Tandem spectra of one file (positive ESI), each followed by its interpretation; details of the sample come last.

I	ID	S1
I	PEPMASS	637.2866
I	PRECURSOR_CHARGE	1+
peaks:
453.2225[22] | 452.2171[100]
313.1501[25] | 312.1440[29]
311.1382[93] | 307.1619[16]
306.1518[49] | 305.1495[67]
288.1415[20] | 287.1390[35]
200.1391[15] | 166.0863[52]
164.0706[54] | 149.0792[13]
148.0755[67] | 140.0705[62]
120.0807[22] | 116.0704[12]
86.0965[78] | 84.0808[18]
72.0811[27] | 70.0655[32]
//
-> Ion formula probably C33H41N4O9+. Confidence 0.74. RT 2.5 min.
Peaks: 70.0655 = C4H8N+ | 72.0811 = C4H10N+ | 84.0808 = C5H10N+ | 86.0965 = C5H12N+ | 116.0704 = C5H10NO2+ | 120.0807 = C8H10N+ | 140.0705 = C7H10NO2+ | 148.0755 = C9H10NO+ | 164.0706 = C9H10NO2+ | 166.0863 = C9H12NO2+ | 200.1391 = C9H18N3O2+ | 287.1390 = C16H19N2O3+ | 288.1415 = C8H22N3O8+ | 305.1495 = C16H21N2O4+ | 307.1619 = C11H23N4O6+ | 311.1382 = C18H19N2O3+ | 452.2171 = C25H30N3O5+

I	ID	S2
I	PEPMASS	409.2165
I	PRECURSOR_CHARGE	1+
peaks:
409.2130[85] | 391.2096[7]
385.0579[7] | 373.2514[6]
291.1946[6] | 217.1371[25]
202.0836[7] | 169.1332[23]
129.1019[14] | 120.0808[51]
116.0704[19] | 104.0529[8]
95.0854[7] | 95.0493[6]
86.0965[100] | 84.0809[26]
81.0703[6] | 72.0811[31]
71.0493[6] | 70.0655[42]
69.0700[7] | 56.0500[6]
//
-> Fragments with one fitting formula: 120.0808 C8H10N+, 116.0704 C5H10NO2+, 95.0854 C7H11+, 86.0965 C5H12N+, 84.0809 C5H10N+, 81.0703 C6H9+, 72.0811 C4H10N+, 70.0655 C4H8N+, 69.0700 C5H9+, 56.0500 C3H6N+. Often a marker: 120.0808 (phenylalanine immonium), 86.0965 (leucine or isoleucine immonium), 84.0809 (lysine or pipecolate immonium); isomers are possible. Formula candidates: C17H33N2O9+ 0.40; C21H33N2O4S+ 0.11. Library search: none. RT 2.6 min.

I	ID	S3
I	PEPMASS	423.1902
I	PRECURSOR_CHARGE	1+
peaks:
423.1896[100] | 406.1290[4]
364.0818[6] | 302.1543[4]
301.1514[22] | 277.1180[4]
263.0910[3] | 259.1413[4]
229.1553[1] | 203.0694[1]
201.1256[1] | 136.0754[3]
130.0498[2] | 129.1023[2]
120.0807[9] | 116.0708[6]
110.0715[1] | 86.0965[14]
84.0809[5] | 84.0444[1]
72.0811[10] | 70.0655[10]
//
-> Ion formula probably C22H28N2NaO5+. This ion alone may not settle the call. Confidence 0.70. RT 2.5 min.
Peaks: 70.0655 = C4H8N+ | 72.0811 = C4H10N+ | 84.0444 = C4H6NO+ | 84.0809 = C5H10N+ | 86.0965 = C5H12N+ | 116.0708 = C5H10NO2+ | 120.0807 = C8H10N+ | 129.1023 = C6H13N2O+ | 130.0498 = C5H8NO3+ | 136.0754 = C8H10NO+ | 201.1256 = C12H18NaO+ | 203.0694 = C12H11O3+ | 259.1413 = C13H20N2NaO2+ | 263.0910 = C14H15O5+ | 301.1514 = C15H22N2NaO3+ | 423.1896 = C22H28N2NaO5+ (precursor)

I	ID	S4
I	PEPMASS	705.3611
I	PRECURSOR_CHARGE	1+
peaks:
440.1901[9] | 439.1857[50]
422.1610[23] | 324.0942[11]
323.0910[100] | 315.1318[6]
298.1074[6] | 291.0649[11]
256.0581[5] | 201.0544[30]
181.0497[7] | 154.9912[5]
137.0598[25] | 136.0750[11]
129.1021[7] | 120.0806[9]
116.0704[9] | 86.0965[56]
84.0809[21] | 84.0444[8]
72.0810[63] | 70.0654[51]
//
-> Fragments with one fitting formula: 120.0806 C8H10N+, 116.0704 C5H10NO2+, 86.0965 C5H12N+, 84.0809 C5H10N+, 84.0444 C4H6NO+, 72.0810 C4H10N+, 70.0654 C4H8N+. Often a marker: 86.0965 (leucine or isoleucine immonium), 84.0809 (lysine or pipecolate immonium), 70.0654 (proline immonium); isomers are possible. Formula: undetermined. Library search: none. RT 2.6 min.

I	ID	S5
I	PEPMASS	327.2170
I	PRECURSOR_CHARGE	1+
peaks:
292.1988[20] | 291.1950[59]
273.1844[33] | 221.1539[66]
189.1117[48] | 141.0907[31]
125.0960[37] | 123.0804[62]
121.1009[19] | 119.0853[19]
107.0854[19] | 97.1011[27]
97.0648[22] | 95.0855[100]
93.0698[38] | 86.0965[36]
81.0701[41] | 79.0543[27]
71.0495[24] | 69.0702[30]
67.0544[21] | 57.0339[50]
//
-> Neutral losses: 2 H2O to 291.1950, 3 H2O to 273.1844. Fragments with one fitting formula: 121.1009 C9H13+, 119.0853 C9H11+, 107.0854 C8H11+, 97.1011 C7H13+, 95.0855 C7H11+, 93.0698 C7H9+, 86.0965 C5H12N+, 81.0701 C6H9+, 79.0543 C6H7+, 71.0495 C4H7O+, 69.0702 C5H9+, 67.0544 C5H7+, 57.0339 C3H5O+. Often a marker: 86.0965 (leucine or isoleucine immonium); isomers are possible. Formula: undetermined. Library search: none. RT 2.5 min.

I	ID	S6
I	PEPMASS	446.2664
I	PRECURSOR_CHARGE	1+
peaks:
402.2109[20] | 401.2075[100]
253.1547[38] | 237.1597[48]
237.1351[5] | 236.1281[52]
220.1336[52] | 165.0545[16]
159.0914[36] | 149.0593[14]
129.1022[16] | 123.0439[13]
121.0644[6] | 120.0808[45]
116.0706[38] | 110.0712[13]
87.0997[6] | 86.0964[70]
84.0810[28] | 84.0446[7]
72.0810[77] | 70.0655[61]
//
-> Ion formula probably C24H36N3O5+. This scan alone may not settle the call. Confidence 0.73. RT 2.6 min.
Peaks: 70.0655 = C4H8N+ | 72.0810 = C4H10N+ | 84.0446 = C4H6NO+ | 84.0810 = C5H10N+ | 86.0964 = C5H12N+ | 110.0712 = C5H8N3+ | 116.0706 = C5H10NO2+ | 120.0808 = C8H10N+ | 121.0644 = C8H9O+ | 123.0439 = C7H7O2+ | 129.1022 = C6H13N2O+ | 149.0593 = C9H9O2+ | 159.0914 = C10H11N2+ | 165.0545 = C9H9O3+ | 220.1336 = C13H18NO2+ | 236.1281 = C13H18NO3+ | 237.1597 = C13H21N2O2+ | 253.1547 = C13H21N2O3+ | 401.2075 = C22H29N2O5+ (C2H7N lost)

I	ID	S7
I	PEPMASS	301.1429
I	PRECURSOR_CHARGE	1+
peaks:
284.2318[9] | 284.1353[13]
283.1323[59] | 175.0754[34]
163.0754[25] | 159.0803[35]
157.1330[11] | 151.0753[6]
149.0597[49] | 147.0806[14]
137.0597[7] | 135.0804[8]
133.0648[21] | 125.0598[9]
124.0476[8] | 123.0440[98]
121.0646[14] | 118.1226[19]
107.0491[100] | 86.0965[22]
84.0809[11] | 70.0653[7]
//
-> Neutral losses: H2O to 283.1323. Fragments with one fitting formula: 118.1226 C6H16NO+, 86.0965 C5H12N+, 84.0809 C5H10N+, 70.0653 C4H8N+. Often a marker: 86.0965 (leucine or isoleucine immonium); isomers are possible. Formula: undetermined. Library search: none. RT 2.6 min.

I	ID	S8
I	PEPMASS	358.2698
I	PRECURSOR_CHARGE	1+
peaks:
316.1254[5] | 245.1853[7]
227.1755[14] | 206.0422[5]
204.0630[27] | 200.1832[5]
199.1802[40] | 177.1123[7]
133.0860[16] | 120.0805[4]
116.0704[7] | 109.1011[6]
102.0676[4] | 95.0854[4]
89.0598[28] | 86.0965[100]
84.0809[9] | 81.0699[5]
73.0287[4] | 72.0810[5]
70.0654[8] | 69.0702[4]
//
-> [M+H]+ of C18H35N3O4; a weak lead is Leu-Leu-Ile, CCC(C)C(NC(=O)C(CC(C)C)NC(=O)C(N)CC(C)C)C(=O)O or something close to it. Confidence 0.51. RT 2.6 min.
Peaks: 69.0702 = C5H9+ | 70.0654 = C4H8N+ | 72.0810 = C4H10N+ | 81.0699 = C6H9+ | 84.0809 = C5H10N+ | 86.0965 = C5H12N+ | 95.0854 = C7H11+ | 109.1011 = C8H13+ | 116.0704 = C5H10NO2+ | 120.0805 = C8H10N+ | 199.1802 = C11H23N2O+ | 227.1755 = C12H23N2O2+ | 245.1853 = C12H25N2O3+

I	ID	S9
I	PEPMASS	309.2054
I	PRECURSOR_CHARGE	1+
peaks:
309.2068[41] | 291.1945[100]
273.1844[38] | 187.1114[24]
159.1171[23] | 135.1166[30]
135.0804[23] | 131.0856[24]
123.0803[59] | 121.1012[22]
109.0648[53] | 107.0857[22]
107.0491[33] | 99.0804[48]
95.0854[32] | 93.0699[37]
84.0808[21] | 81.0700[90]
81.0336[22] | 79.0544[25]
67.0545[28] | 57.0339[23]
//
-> Neutral losses: H2O to 291.1945, 2 H2O to 273.1844. Fragments with one fitting formula: 159.1171 C12H15+, 135.1166 C10H15+, 131.0856 C10H11+, 121.1012 C9H13+, 107.0857 C8H11+, 95.0854 C7H11+, 93.0699 C7H9+, 84.0808 C5H10N+, 81.0700 C6H9+, 79.0544 C6H7+, 67.0545 C5H7+, 57.0339 C3H5O+. Often a marker: 84.0808 (lysine or pipecolate immonium); isomers are possible. Formula: undetermined. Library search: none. RT 2.5 min.

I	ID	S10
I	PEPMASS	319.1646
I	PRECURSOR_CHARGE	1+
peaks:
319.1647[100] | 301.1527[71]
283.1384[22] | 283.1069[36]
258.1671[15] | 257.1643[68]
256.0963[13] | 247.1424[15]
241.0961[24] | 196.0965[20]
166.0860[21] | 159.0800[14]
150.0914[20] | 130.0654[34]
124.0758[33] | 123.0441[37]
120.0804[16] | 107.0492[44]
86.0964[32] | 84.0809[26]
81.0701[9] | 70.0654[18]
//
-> Ion C17H23N2O4+, likely [M+H]+ of C17H22N2O4; structure open. This scan alone may not settle the call. Confidence 0.74. RT 2.6 min.
Peaks: 70.0654 = C4H8N+ | 81.0701 = C6H9+ | 84.0809 = C5H10N+ | 86.0964 = C5H12N+ | 107.0492 = C7H7O+ | 120.0804 = C8H10N+ | 123.0441 = C7H7O2+ | 124.0758 = C7H10NO+ | 130.0654 = C9H8N+ | 150.0914 = C9H12NO+ | 159.0800 = C11H11O+ | 166.0860 = C9H12NO2+ | 196.0965 = C10H14NO3+ | 241.0961 = C14H13N2O2+ (C3H10O2 lost) | 247.1424 = C14H19N2O2+ (C3H4O2 lost) | 256.0963 = C15H14NO3+ (C2H9NO lost) | 257.1643 = C16H21N2O+ (CH2O3 lost) | 301.1527 = C17H21N2O3+ (H2O lost) | 319.1647 = C17H23N2O4+ (precursor)
Ranked candidates for C17H22N2O4 [M+H]+: CCc1c(Cc2[nH]c(C(=O)O)c(C)c2CC)[nH]c(C(=O)O)c1C 23% | CN1C(=O)COCC1C(O)c1ccc(NC(=O)C2CCC2)cc1 3% | something else 74%

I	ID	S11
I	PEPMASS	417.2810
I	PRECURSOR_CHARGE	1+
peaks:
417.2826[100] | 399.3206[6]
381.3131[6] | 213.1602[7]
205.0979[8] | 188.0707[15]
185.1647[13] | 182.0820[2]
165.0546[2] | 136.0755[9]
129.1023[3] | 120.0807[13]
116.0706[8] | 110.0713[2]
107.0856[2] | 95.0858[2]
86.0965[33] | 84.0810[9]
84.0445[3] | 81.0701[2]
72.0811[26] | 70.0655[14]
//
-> Fragments with one fitting formula: 120.0807 C8H10N+, 116.0706 C5H10NO2+, 107.0856 C8H11+, 95.0858 C7H11+, 86.0965 C5H12N+, 84.0810 C5H10N+, 84.0445 C4H6NO+, 81.0701 C6H9+, 72.0811 C4H10N+, 70.0655 C4H8N+. Often a marker: 120.0807 (phenylalanine immonium), 86.0965 (leucine or isoleucine immonium), 84.0810 (lysine or pipecolate immonium); isomers are possible. Formula: undetermined. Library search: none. RT 2.6 min.

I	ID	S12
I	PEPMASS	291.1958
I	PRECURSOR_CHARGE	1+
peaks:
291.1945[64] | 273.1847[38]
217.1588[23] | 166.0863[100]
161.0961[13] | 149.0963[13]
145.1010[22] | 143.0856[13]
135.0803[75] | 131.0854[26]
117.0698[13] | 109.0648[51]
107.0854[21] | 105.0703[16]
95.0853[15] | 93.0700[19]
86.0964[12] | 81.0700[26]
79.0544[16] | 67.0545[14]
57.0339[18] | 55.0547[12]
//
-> Neutral losses: H2O to 273.1847. Fragments with one fitting formula: 145.1010 C11H13+, 143.0856 C11H11+, 131.0854 C10H11+, 117.0698 C9H9+, 107.0854 C8H11+, 105.0703 C8H9+, 95.0853 C7H11+, 93.0700 C7H9+, 86.0964 C5H12N+, 81.0700 C6H9+, 79.0544 C6H7+, 67.0545 C5H7+, 57.0339 C3H5O+, 55.0547 C4H7+. Formula: undetermined. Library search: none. RT 2.5 min.

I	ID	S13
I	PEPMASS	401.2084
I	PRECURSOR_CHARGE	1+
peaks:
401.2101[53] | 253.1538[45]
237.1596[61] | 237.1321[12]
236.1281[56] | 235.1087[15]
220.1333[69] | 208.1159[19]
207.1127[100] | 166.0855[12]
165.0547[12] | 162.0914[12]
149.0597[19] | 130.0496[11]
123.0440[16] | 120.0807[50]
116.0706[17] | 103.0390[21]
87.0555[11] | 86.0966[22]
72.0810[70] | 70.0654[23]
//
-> Ion C22H29N2O5+, likely [M+H]+ of C22H28N2O5; structure open. Confidence 0.78. RT 2.6 min.
Peaks: 70.0654 = C4H8N+ | 72.0810 = C4H10N+ | 86.0966 = C5H12N+ | 87.0555 = C3H7N2O+ | 103.0390 = C4H7O3+ | 116.0706 = C5H10NO2+ | 120.0807 = C8H10N+ | 123.0440 = C7H7O2+ | 130.0496 = C5H8NO3+ | 149.0597 = C9H9O2+ | 162.0914 = C10H12NO+ | 165.0547 = C9H9O3+ | 166.0855 = C9H12NO2+ | 207.1127 = C11H15N2O2+ | 220.1333 = C13H18NO2+ | 235.1087 = C12H15N2O3+ | 236.1281 = C13H18NO3+ | 237.1596 = C13H21N2O2+ | 253.1538 = C13H21N2O3+ | 401.2101 = C22H29N2O5+ (precursor)
Ranked candidates for C22H28N2O5 [M+H]+: O=C(CCc1ccc(O)cc1)NCCCCNC(=O)CCc1ccc(O)c(O)c1 (in silico) 9% | O=C(CCc1cccc(O)c1)NCCCCNC(=O)CCc1ccc(O)c(O)c1 (in silico) 3% | something else 88%

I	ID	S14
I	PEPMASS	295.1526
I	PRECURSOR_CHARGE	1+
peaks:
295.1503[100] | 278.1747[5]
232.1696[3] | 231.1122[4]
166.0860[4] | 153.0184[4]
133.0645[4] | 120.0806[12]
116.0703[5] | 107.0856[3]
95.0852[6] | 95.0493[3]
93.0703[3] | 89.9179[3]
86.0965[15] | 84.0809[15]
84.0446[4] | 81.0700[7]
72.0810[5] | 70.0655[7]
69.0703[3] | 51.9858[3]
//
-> Fragments with one fitting formula: 120.0806 C8H10N+, 116.0703 C5H10NO2+, 107.0856 C8H11+, 95.0852 C7H11+, 93.0703 C7H9+, 86.0965 C5H12N+, 84.0809 C5H10N+, 84.0446 C4H6NO+, 81.0700 C6H9+, 72.0810 C4H10N+, 70.0655 C4H8N+, 69.0703 C5H9+. Often a marker: 120.0806 (phenylalanine immonium), 86.0965 (leucine or isoleucine immonium), 84.0809 (lysine or pipecolate immonium); isomers are possible. Formula: undetermined. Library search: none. RT 2.5 min.

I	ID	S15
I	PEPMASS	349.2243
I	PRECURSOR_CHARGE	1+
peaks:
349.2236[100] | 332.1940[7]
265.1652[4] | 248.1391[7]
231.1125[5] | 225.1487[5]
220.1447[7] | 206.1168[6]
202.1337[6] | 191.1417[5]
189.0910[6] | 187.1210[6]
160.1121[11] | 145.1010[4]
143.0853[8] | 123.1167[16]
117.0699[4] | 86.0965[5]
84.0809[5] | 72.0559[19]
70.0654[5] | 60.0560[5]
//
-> Formula candidates: C18H29N4O3+ 0.65; C15H33N4O3S+ 0.08; C21H30N2NaO+ 0.08. The first would be C18H28N4O3 as [M+H]+. Assuming C18H29N4O3+: main product ions: 265.1652 C13H21N4O2+, 248.1391 C13H18N3O2+, 231.1125 C13H15N2O2+, 225.1487 C13H21O3+, 220.1447 C12H18N3O+, 206.1168 C12H16NO2+, 202.1337 C12H16N3+, 189.0910 C12H13O2+, 160.1121 C11H14N+, 145.1010 C11H13+, 143.0853 C11H11+, 123.1167 C9H15+, 117.0699 C9H9+, 86.0965 C5H12N+, 84.0809 C5H10N+, 70.0654 C4H8N+. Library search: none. RT 2.6 min.

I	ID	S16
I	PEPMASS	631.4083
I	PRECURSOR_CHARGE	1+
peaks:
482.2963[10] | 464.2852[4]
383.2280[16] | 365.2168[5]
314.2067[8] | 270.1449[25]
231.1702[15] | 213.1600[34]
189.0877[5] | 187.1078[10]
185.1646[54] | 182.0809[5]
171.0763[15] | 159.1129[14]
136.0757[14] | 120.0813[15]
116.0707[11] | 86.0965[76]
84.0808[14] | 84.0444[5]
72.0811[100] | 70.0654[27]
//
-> Fragments with one fitting formula: 120.0813 C8H10N+, 116.0707 C5H10NO2+, 86.0965 C5H12N+, 84.0808 C5H10N+, 72.0811 C4H10N+, 70.0654 C4H8N+. Often a marker: 86.0965 (leucine or isoleucine immonium), 70.0654 (proline immonium); isomers are possible. Formula: undetermined. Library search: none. RT 2.6 min.

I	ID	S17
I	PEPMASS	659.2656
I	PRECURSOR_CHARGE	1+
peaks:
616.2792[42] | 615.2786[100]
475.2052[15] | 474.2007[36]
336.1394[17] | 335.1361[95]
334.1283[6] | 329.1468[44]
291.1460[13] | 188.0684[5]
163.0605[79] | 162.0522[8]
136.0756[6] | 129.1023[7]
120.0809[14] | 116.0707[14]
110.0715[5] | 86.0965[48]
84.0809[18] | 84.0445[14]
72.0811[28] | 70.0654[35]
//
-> Neutral losses: CO2 to 615.2786. Fragments with one fitting formula: 120.0809 C8H10N+, 116.0707 C5H10NO2+, 86.0965 C5H12N+, 84.0809 C5H10N+, 84.0445 C4H6NO+, 72.0811 C4H10N+, 70.0654 C4H8N+. Often a marker: 86.0965 (leucine or isoleucine immonium), 84.0809 (lysine or pipecolate immonium), 70.0654 (proline immonium); isomers are possible. Formula: undetermined. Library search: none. RT 2.6 min.

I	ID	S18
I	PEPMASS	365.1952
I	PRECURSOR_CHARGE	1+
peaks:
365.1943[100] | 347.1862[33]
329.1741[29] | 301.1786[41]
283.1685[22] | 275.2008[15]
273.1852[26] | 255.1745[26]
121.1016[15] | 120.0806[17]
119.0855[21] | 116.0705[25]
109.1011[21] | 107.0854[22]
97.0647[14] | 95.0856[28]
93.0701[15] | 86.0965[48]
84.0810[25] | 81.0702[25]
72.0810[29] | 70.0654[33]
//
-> Neutral losses: H2O to 347.1862, 2 H2O to 329.1741, CH2O2 + H2O to 301.1786. Fragments with one fitting formula: 121.1016 C9H13+, 120.0806 C8H10N+, 119.0855 C9H11+, 116.0705 C5H10NO2+, 109.1011 C8H13+, 107.0854 C8H11+, 95.0856 C7H11+, 93.0701 C7H9+, 86.0965 C5H12N+, 84.0810 C5H10N+, 81.0702 C6H9+, 72.0810 C4H10N+, 70.0654 C4H8N+. Often a marker: 120.0806 (phenylalanine immonium), 86.0965 (leucine or isoleucine immonium), 84.0810 (lysine or pipecolate immonium); isomers are possible. Formula candidates: C21H25N4O2+ 0.14. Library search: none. RT 2.6 min.

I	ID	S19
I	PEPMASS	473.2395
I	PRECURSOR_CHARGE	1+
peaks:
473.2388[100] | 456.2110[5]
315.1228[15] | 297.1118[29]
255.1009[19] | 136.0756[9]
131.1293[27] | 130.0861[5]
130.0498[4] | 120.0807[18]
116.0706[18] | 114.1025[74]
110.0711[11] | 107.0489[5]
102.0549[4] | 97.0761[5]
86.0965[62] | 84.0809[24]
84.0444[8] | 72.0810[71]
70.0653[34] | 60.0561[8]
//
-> Ion C24H33N4O6+, likely [M+H]+ of C24H32N4O6; structure open. This scan alone may not settle the call. Confidence 0.86. RT 2.5 min.
Peaks: 70.0653 = C4H8N+ | 72.0810 = C4H10N+ | 84.0444 = C4H6NO+ | 84.0809 = C5H10N+ | 86.0965 = C5H12N+ | 97.0761 = C5H9N2+ | 102.0549 = C4H8NO2+ | 107.0489 = C7H7O+ | 110.0711 = C5H8N3+ | 114.1025 = C5H12N3+ | 116.0706 = C5H10NO2+ | 120.0807 = C8H10N+ | 130.0498 = C5H8NO3+ | 130.0861 = C6H12NO2+ | 131.1293 = C5H15N4+ | 136.0756 = C8H10NO+ | 255.1009 = C16H15O3+ | 297.1118 = C18H17O4+ | 315.1228 = C18H19O5+ | 456.2110 = C24H30N3O6+ (NH3 lost) | 473.2388 = C24H33N4O6+ (precursor)

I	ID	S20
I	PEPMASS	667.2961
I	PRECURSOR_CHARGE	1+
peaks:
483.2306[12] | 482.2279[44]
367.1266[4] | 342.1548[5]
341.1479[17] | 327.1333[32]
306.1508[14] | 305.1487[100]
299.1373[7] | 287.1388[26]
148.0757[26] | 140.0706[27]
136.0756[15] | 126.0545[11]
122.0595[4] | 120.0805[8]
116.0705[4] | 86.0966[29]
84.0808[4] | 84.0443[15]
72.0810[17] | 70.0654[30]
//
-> Ion C34H43N4O10+, likely [M+H]+ of C34H42N4O10; structure open. Confidence 0.74. RT 2.5 min.
Peaks: 70.0654 = C4H8N+ | 72.0810 = C4H10N+ | 84.0443 = C4H6NO+ | 84.0808 = C5H10N+ | 86.0966 = C5H12N+ | 116.0705 = C5H10NO2+ | 120.0805 = C8H10N+ | 126.0545 = C6H8NO2+ | 136.0756 = C8H10NO+ | 140.0706 = C7H10NO2+ | 148.0757 = C9H10NO+ | 287.1388 = C16H19N2O3+ | 299.1373 = C17H19N2O3+ | 305.1487 = C16H21N2O4+ | 327.1333 = C18H19N2O4+ | 341.1479 = C19H21N2O4+ | 342.1548 = C16H24NO7+ | 482.2279 = C26H32N3O6+
Ranked candidates for C34H42N4O10 [M+H]+: COC(=O)C1C(=O)c2c([nH]c(CC3NC(=O)C(C)=C3CCO)c2C)C1c1[nH]c(CC2NC(=O)C(C(O)CO)=C2C)c(C)c1CCC(=O)O (in silico) 7% | Cc1c(C=O)[nH]c(Cc2[nH]c3c(c2C)C(=O)C(C(=O)O)C3c2[nH]c(CC3NC(=O)C(C(O)CO)C3C)c(C)c2CCC(=O)O)c1CCO (in silico) 3% | something else 90%

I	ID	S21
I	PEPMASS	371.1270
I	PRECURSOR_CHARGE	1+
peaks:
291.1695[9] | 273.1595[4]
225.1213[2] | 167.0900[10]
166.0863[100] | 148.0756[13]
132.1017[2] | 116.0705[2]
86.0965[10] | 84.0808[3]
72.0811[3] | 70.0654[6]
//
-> Fragments with one fitting formula: 86.0965 C5H12N+, 70.0654 C4H8N+. Formula candidates: C16H23N2O6S+ 0.22. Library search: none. RT 2.5 min.

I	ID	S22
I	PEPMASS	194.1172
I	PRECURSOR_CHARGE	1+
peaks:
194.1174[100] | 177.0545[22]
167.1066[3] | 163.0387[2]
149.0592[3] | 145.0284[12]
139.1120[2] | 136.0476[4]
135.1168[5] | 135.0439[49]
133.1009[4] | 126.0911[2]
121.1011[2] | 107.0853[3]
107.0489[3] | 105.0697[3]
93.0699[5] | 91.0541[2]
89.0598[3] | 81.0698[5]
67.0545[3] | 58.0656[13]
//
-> Ion formula probably C11H16NO2+. Confidence 0.79. RT 2.6 min.
Peaks: 58.0656 = C3H8N+ | 67.0545 = C5H7+ | 81.0698 = C6H9+ | 91.0541 = C7H7+ | 93.0699 = C7H9+ | 105.0697 = C8H9+ (C3H7NO2 lost) | 107.0489 = C7H7O+ (C4H9NO lost) | 107.0853 = C8H11+ (C3H5NO2 lost) | 121.1011 = C9H13+ (C2H3NO2 lost) | 126.0911 = C7H12NO+ (C4H4O lost) | 133.1009 = C10H13+ (CH3NO2 lost) | 135.0439 = C8H7O2+ (C3H9N lost) | 135.1168 = C10H15+ (CHNO2 lost) | 139.1120 = C9H15O+ (C2HNO lost) | 149.0592 = C9H9O2+ (C2H7N lost) | 167.1066 = C10H15O2+ (HCN lost) | 194.1174 = C11H16NO2+ (precursor)
Ranked candidates for C11H16NO2 [M]+: (4-carboxyphenyl)methyl-trimethylazanium, C[N+](C)(C)Cc1ccc(C(=O)O)cc1 16% | something else 84%

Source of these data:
Organism or sample type: Mus musculus
Acquired on: Q Exactive
Study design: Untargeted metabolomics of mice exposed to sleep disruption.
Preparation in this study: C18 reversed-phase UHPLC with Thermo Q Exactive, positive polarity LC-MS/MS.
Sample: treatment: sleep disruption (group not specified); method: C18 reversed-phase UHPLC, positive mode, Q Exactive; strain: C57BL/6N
Dataset: ONR MouseStudy
Keywords: Sleep disruption
Accession: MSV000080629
